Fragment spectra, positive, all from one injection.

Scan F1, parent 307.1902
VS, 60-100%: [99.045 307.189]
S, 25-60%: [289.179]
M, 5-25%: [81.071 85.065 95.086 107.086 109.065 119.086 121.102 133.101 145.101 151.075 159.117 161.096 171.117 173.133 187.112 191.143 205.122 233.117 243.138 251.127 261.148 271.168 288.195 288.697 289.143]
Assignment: Neutral losses: C2H6O to 261.148, C4H8 to 251.127. Low-mass fragments fit 173.133 C13H17+, 171.117 C13H15+, 159.117 C12H15+, 119.086 C9H11+, 109.065 C7H9O+, 107.086 C8H11+, 99.045 C5H7O2+, 95.086 C7H11+, 85.065 C5H9O+, 81.071 C6H9+. RT 7.2 min.

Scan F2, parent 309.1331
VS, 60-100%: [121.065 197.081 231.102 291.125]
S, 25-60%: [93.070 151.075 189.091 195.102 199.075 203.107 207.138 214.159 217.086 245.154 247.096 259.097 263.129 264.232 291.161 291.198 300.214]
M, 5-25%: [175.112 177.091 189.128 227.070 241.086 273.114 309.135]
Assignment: Likely formula C16H20O6 ([M+H]+, ion C16H21O6+). RT 7.3 min.
Assigned peaks: 93.070 C7H9+; 121.065 C8H9O+; 151.075 C9H11O2+; 175.112 C12H15O+; 177.091 C11H13O2+; 189.091 C12H13O2+; 189.128 C13H17O+; 195.102 C11H15O3+; 197.081 C10H13O4+; 199.075 C13H11O2+; 203.107 C13H15O2+; 207.138 C13H19O2+; 217.086 C13H13O3+ (C3H8O3 lost); 227.070 C14H11O3+ (C2H10O3 lost); 231.102 C14H15O3+ (C2H6O3 lost); 241.086 C15H13O3+ (CH8O3 lost); 247.096 C14H15O4+ (C2H6O2 lost); 259.097 C15H15O4+ (CH6O2 lost); 263.129 C15H19O4+ (CH2O2 lost); 273.114 C16H17O4+ (2 H2O lost); 309.135 C16H21O6+ precursor

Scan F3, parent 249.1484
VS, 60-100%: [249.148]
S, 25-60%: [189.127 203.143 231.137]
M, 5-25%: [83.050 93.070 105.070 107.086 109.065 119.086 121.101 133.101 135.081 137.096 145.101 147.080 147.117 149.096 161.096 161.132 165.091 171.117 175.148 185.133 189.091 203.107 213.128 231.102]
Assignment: Likely formula C15H20O3 ([M+H]+, ion C15H21O3+). Class: Prenol lipids. RT 7.3 min.
Assigned peaks: 83.050 C5H7O+; 93.070 C7H9+; 105.070 C8H9+; 107.086 C8H11+; 109.065 C7H9O+; 119.086 C9H11+; 135.081 C9H11O+; 137.096 C9H13O+; 147.080 C10H11O+; 147.117 C11H15+; 149.096 C10H13O+; 161.096 C11H13O+ (C4H8O2 lost); 161.132 C12H17+ (C3H4O3 lost); 165.091 C10H13O2+ (C5H8O lost); 171.117 C13H15+ (C2H6O3 lost); 175.148 C13H19+ (C2H2O3 lost); 185.133 C14H17+ (CH2O2 + H2O lost); 189.091 C12H13O2+ (C3H8O lost); 189.127 C13H17O+ (C2H4O2 lost); 203.107 C13H15O2+ (C2H6O lost); 203.143 C14H19O+ (CH2O2 lost); 213.128 C15H17O+ (2 H2O lost); 249.148 C15H21O3+ precursor

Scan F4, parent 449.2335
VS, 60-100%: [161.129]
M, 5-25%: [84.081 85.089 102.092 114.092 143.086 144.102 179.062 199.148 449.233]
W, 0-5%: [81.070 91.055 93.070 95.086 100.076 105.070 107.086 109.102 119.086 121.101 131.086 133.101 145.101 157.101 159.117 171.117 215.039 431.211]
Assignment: Low-mass fragments fit 161.129 C7H17N2O2+, 144.102 C7H14NO2+, 143.086 C11H11+, 114.092 C6H12NO+, 102.092 C5H12NO+, 84.081 C5H10N+. RT 7.4 min.

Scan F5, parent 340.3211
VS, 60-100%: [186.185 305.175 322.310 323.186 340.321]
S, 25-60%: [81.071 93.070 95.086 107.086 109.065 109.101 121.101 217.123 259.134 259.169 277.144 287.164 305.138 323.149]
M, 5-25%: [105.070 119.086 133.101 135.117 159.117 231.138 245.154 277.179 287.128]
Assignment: Tentative composition C21H42NO2+. A better scan would help confirm this. RT 7.5 min.

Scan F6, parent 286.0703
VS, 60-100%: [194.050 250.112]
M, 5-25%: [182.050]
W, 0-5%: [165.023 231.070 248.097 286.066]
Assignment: Tentative composition C11H15ClN5S+. The selected precursor is its M+2 isotope peak. RT 7.7 min.

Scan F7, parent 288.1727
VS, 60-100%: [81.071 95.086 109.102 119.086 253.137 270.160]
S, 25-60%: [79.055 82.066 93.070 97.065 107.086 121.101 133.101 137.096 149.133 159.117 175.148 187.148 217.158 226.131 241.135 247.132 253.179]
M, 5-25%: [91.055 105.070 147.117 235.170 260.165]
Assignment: Neutral losses: H2O + NH3 to 253.137. Tentative formulas, best first: C14H27NO3P+ (score 0.63, explains 54%). Top candidate: [M+H]+ of C14H26NO3P. Assuming C14H27NO3P+: main product ions: 187.148 C14H19+, 175.148 C13H19+, 159.117 C12H15+, 149.133 C11H17+, 147.117 C11H15+, 119.086 C9H11+, 109.102 C8H13+, 107.086 C8H11+, 105.070 C8H9+, 95.086 C7H11+, 93.070 C7H9+, 91.055 C7H7+, 82.066 C5H8N+, 81.071 C6H9+, 79.055 C6H7+. RT 7.8 min.

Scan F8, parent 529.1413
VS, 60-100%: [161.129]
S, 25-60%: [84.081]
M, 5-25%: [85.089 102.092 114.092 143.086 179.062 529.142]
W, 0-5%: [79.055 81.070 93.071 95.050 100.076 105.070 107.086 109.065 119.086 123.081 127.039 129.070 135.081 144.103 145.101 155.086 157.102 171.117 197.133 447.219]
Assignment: Low-mass fragments fit 161.129 C7H17N2O2+, 143.086 C11H11+, 114.092 C6H12NO+, 102.092 C5H12NO+, 84.081 C5H10N+. RT 8.0 min.

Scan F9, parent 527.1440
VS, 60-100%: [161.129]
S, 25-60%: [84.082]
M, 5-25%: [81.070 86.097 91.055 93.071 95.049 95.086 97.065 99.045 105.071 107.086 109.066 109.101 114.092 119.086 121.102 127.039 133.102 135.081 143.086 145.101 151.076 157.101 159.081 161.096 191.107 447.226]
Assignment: Low-mass fragments fit 161.129 C7H17N2O2+, 161.096 C11H13O+, 159.081 C11H11O+, 151.076 C9H11O2+, 143.086 C11H11+, 135.081 C9H11O+, 127.039 C6H7O3+, 119.086 C9H11+, 114.092 C6H12NO+, 109.101 C8H13+, 109.066 C7H9O+, 107.086 C8H11+, 105.071 C8H9+, 99.045 C5H7O2+, 97.065 C6H9O+, 95.086 C7H11+, 95.049 C6H7O+, 93.071 C7H9+, 91.055 C7H7+, 86.097 C5H12N+, 81.070 C6H9+. RT 8.0 min.

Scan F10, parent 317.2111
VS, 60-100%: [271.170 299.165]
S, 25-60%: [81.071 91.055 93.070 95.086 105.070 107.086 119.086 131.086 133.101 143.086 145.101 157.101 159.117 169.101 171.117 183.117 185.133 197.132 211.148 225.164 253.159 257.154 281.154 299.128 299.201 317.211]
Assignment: Composition C20H29O3+; not identified further. RT 8.2 min.
Chance of each structure for C20H28O3 [M+H]+: Cafestol, CC12CCc3occc3C1CCC13CC(CCC12)C(O)(CO)C3, p=0.12; not listed, p=0.88
Assigned peaks: 81.071 C6H9+; 91.055 C7H7+; 93.070 C7H9+; 95.086 C7H11+; 105.070 C8H9+; 107.086 C8H11+; 119.086 C9H11+; 131.086 C10H11+; 143.086 C11H11+; 159.117 C12H15+; 169.101 C13H13+; 171.117 C13H15+; 183.117 C14H15+; 185.133 C14H17+; 197.132 C15H17+; 211.148 C16H19+; 225.164 C17H21+ (C3H8O3 lost); 253.159 C18H21O+ (C2H8O2 lost); 257.154 C17H21O2+ (C3H8O lost); 271.170 C18H23O2+ (C2H6O lost); 299.201 C20H27O2+ (H2O lost); 317.211 C20H29O3+ precursor

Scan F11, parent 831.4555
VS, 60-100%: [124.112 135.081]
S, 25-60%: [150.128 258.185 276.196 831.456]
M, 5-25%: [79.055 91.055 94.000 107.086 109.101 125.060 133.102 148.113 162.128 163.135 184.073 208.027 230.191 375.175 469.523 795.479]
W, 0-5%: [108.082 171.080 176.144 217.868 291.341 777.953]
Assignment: Low-mass fragments fit 150.128 C10H16N+, 148.113 C10H14N+, 135.081 C9H11O+, 125.060 C7H9O2+, 124.112 C8H14N+, 109.101 C8H13+, 107.086 C8H11+, 79.055 C6H7+. RT 8.3 min.

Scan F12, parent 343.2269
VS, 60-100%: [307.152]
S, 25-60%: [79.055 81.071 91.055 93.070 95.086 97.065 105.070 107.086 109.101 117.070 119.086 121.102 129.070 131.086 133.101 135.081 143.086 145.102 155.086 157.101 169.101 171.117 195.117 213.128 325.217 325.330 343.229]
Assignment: Composition C22H31O3+; not identified further. RT 8.5 min.
Chance of each structure for C22H32O4 [M+H-H2O]+: Iloprost, CC#CCC(C)C(O)C=CC1C(O)CC2CC(=CCCCC(=O)O)CC21, p=0.14; not listed, p=0.86
Assigned peaks: 79.055 C6H7+; 81.071 C6H9+; 91.055 C7H7+; 93.070 C7H9+; 95.086 C7H11+; 97.065 C6H9O+; 105.070 C8H9+; 107.086 C8H11+; 109.101 C8H13+; 117.070 C9H9+; 119.086 C9H11+; 129.070 C10H9+; 131.086 C10H11+; 135.081 C9H11O+; 143.086 C11H11+; 155.086 C12H11+; 169.101 C13H13+; 171.117 C13H15+; 195.117 C15H15+; 213.128 C15H17O+; 325.217 C22H29O2+ (H2O lost); 343.229 C22H31O3+ precursor

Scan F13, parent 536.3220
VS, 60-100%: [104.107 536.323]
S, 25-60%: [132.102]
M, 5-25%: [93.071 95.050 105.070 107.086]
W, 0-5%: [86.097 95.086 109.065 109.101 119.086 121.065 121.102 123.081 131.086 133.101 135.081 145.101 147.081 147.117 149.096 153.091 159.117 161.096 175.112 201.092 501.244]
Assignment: Tentative formulas, best first: C29H46NO8+ (score 0.74, explains 96%). Assuming C29H46NO8+: fragments: 147.081 C10H11O+, 121.065 C8H9O+, 119.086 C9H11+, 109.065 C7H9O+, 107.086 C8H11+, 105.070 C8H9+, 95.086 C7H11+, 95.050 C6H7O+, 93.071 C7H9+. RT 8.5 min.

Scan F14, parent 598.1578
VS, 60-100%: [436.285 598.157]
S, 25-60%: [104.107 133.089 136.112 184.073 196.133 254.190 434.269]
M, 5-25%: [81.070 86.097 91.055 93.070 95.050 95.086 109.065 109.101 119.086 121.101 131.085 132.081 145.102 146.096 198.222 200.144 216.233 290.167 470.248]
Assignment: Low-mass fragments fit 146.096 C10H12N+, 136.112 C9H14N+, 132.081 C9H10N+, 119.086 C9H11+, 109.101 C8H13+, 109.065 C7H9O+, 104.107 C5H14NO+, 95.086 C7H11+, 95.050 C6H7O+, 93.070 C7H9+, 91.055 C7H7+, 86.097 C5H12N+, 81.070 C6H9+. RT 8.5 min.

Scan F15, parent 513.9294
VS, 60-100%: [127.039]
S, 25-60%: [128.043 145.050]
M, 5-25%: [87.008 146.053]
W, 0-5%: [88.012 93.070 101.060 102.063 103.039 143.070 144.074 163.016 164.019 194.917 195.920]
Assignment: Low-mass fragments fit 145.050 C6H9O4+, 127.039 C6H7O3+, 87.008 C3H3O3+. RT 8.6 min.

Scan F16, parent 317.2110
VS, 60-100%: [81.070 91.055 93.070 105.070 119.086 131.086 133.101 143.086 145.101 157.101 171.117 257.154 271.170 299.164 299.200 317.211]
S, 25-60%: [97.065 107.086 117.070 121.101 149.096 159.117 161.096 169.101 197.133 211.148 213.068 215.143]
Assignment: Composition C20H29O3+; not identified further. RT 8.7 min.
Assigned peaks: 81.070 C6H9+; 91.055 C7H7+; 93.070 C7H9+; 97.065 C6H9O+; 105.070 C8H9+; 107.086 C8H11+; 117.070 C9H9+; 119.086 C9H11+; 131.086 C10H11+; 143.086 C11H11+; 149.096 C10H13O+; 159.117 C12H15+; 161.096 C11H13O+; 169.101 C13H13+; 171.117 C13H15+; 197.133 C15H17+; 211.148 C16H19+; 215.143 C15H19O+; 257.154 C17H21O2+ (C3H8O lost); 271.170 C18H23O2+ (C2H6O lost); 317.211 C20H29O3+ precursor

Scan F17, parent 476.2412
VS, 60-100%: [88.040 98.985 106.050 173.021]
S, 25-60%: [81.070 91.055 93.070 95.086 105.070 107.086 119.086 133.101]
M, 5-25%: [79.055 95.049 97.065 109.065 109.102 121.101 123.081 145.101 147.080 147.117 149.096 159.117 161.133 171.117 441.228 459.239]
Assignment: Low-mass fragments fit 171.117 C13H15+, 161.133 C12H17+, 159.117 C12H15+, 149.096 C10H13O+, 147.117 C11H15+, 147.080 C10H11O+, 123.081 C8H11O+, 119.086 C9H11+, 109.102 C8H13+, 109.065 C7H9O+, 107.086 C8H11+, 106.050 C3H8NO3+, 105.070 C8H9+, 97.065 C6H9O+, 95.086 C7H11+, 95.049 C6H7O+, 93.070 C7H9+, 91.055 C7H7+, 88.040 C3H6NO2+, 81.070 C6H9+, 79.055 C6H7+. Tentative formulas, best first: C22H39NO8P+ (score 0.46, explains 100%). RT 9.0 min.

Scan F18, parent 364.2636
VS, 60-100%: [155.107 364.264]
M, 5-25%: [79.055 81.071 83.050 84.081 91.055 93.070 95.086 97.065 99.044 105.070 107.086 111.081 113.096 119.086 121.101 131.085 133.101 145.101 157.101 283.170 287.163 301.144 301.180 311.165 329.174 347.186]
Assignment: Low-mass fragments fit 155.107 C9H15O2+, 131.085 C10H11+, 119.086 C9H11+, 113.096 C7H13O+, 111.081 C7H11O+, 107.086 C8H11+, 105.070 C8H9+, 99.044 C5H7O2+, 97.065 C6H9O+, 95.086 C7H11+, 93.070 C7H9+, 91.055 C7H7+, 84.081 C5H10N+, 83.050 C5H7O+, 81.071 C6H9+. RT 9.0 min.

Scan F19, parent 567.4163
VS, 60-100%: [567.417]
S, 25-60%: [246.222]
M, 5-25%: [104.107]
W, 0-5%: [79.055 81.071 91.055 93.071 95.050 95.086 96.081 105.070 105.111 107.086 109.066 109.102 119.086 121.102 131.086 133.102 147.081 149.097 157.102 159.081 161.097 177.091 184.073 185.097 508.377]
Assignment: Low-mass fragments fit 149.097 C10H13O+, 131.086 C10H11+, 119.086 C9H11+, 109.102 C8H13+, 109.066 C7H9O+, 107.086 C8H11+, 104.107 C5H14NO+, 96.081 C6H10N+, 95.086 C7H11+, 95.050 C6H7O+, 93.071 C7H9+, 91.055 C7H7+. Tentative formulas, best first: C35H55N2O4+ (score 0.23, explains 79%). RT 9.0 min.

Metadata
Source given for the study: environmental samples
Mass spectrometer: Q Exactive
Preparation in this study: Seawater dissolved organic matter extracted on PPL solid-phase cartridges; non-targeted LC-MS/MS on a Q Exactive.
Extract: PPL solid-phase extraction
Setting: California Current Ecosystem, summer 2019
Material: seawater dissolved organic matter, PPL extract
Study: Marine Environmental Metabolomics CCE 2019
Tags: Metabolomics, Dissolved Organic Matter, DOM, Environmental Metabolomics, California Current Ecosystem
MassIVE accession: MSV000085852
